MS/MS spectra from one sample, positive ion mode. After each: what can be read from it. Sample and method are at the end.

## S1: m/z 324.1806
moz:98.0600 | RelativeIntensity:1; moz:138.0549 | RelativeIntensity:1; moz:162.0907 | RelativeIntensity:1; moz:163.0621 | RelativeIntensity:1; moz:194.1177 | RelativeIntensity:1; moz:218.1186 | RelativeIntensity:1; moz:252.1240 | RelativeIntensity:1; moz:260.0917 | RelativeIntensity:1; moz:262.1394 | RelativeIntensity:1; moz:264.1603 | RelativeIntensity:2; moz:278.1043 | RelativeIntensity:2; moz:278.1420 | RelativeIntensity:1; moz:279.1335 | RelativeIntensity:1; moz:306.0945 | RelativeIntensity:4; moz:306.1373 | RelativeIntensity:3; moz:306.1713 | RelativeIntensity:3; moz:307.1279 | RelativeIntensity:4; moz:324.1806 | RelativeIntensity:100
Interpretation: Tentative composition C17H26NO5+. This spectrum alone may not be enough to confirm it. Observed at 2.0 min.

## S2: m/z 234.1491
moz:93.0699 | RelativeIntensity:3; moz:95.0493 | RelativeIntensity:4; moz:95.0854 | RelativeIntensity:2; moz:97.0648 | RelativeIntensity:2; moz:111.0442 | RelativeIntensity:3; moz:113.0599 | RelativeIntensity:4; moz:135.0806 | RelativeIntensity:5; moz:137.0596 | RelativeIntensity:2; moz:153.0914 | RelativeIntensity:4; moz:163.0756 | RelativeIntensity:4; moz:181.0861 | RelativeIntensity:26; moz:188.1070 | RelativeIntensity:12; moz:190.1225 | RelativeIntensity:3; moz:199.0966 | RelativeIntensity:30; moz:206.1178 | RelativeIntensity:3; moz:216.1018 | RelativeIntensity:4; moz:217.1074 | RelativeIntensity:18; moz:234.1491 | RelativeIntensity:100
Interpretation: Tentative composition C14H20NO2+. This spectrum alone may not be enough to confirm it. Observed at 2.0 min.

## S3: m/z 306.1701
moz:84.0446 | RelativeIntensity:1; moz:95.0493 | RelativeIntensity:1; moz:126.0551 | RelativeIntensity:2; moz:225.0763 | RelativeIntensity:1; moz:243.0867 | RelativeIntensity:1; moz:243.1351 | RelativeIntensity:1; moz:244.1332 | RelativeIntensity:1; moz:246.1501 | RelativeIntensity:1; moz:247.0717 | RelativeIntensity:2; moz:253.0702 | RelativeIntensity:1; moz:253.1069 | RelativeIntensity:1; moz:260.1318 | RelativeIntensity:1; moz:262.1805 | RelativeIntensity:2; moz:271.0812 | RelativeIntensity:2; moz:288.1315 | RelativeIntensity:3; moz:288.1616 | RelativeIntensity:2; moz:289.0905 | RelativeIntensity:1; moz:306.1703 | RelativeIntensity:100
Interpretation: Tentative composition C17H24NO4+. Observed at 2.0 min.

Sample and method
Organism listed for the study: Coral reef
Setting: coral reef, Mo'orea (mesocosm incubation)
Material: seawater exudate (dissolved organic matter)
Study: IIN - Coral Reef Metabolites Moorea
